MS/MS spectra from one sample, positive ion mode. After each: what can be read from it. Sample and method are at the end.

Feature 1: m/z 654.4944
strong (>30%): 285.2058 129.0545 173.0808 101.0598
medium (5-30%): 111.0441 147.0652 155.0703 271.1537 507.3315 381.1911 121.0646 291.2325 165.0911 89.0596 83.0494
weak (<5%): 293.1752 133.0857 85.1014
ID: By mass alone: 155.0703 C8H11O3+, 147.0652 C6H11O4+, 129.0545 C6H9O3+, 121.0646 C8H9O+, 111.0441 C6H7O2+, 101.0598 C5H9O2+, 89.0596 C4H9O2+, 83.0494 C5H7O+. Formula: undetermined. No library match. Retention time: 12.2 min.

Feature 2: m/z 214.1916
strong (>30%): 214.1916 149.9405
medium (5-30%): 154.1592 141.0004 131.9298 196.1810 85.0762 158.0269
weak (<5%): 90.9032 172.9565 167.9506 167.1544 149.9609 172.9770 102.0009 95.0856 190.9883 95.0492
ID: By mass alone: 167.1544 C10H19N2+, 154.1592 C10H20N+, 95.0856 C7H11+, 85.0762 C4H9N2+. Formula: undetermined. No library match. Retention time: 13.4 min.

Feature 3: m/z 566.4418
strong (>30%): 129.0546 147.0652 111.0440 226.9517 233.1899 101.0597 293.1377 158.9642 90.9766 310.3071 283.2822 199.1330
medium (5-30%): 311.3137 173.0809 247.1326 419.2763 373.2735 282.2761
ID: By mass alone: 173.0809 C8H13O4+, 147.0652 C6H11O4+, 129.0546 C6H9O3+, 111.0440 C6H7O2+, 101.0597 C5H9O2+. Formula: undetermined. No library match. Retention time: 12.3 min.

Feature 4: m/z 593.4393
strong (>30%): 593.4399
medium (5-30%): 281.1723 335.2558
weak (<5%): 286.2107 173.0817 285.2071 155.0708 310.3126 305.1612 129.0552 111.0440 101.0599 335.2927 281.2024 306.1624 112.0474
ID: By mass alone: 155.0708 C8H11O3+, 129.0552 C6H9O3+. Formula: undetermined. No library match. Retention time: 12.1 min.

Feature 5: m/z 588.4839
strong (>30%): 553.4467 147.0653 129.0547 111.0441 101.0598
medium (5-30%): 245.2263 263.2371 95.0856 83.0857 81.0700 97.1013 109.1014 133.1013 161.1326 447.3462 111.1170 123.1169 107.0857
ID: By mass alone: 161.1326 C12H17+, 147.0653 C6H11O4+, 133.1013 C10H13+, 129.0547 C6H9O3+, 123.1169 C9H15+, 111.1170 C8H15+, 111.0441 C6H7O2+, 109.1014 C8H13+, 107.0857 C8H11+, 101.0598 C5H9O2+, 97.1013 C7H13+, 95.0856 C7H11+, 83.0857 C6H11+, 81.0700 C6H9+. Formula: undetermined. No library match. Retention time: 12.1 min.

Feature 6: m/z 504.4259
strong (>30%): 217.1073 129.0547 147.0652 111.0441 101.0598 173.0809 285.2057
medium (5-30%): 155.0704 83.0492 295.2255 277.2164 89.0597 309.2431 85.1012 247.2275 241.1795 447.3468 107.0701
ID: By mass alone: 155.0704 C8H11O3+, 147.0652 C6H11O4+, 129.0547 C6H9O3+, 111.0441 C6H7O2+, 107.0701 C4H11O3+, 101.0598 C5H9O2+, 89.0597 C4H9O2+, 85.1012 C6H13+, 83.0492 C5H7O+. Formula: undetermined. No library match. Retention time: 12.3 min.

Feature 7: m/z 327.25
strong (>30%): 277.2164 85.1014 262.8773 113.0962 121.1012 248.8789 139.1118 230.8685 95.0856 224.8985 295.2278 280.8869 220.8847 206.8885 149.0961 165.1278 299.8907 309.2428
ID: By mass alone: 121.1012 C9H13+, 113.0962 C7H13O+, 95.0856 C7H11+, 85.1014 C6H13+. Formula: undetermined. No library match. Retention time: 13.2 min.

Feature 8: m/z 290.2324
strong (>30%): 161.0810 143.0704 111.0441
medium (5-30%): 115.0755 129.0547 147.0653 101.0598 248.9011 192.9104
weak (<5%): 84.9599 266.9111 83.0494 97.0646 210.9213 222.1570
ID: By mass alone: 161.0810 C7H13O4+, 147.0653 C6H11O4+, 115.0755 C6H11O2+, 101.0598 C5H9O2+. Formula: undetermined. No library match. Retention time: 13.4 min.

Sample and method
Source given for the study: environmental samples
Acquired on: Q Exactive
Sample metadata: setting: coral reef, Moorea; extract: solid-phase extraction (PPL); material: reef seawater dissolved organic matter (PPL extract)
Data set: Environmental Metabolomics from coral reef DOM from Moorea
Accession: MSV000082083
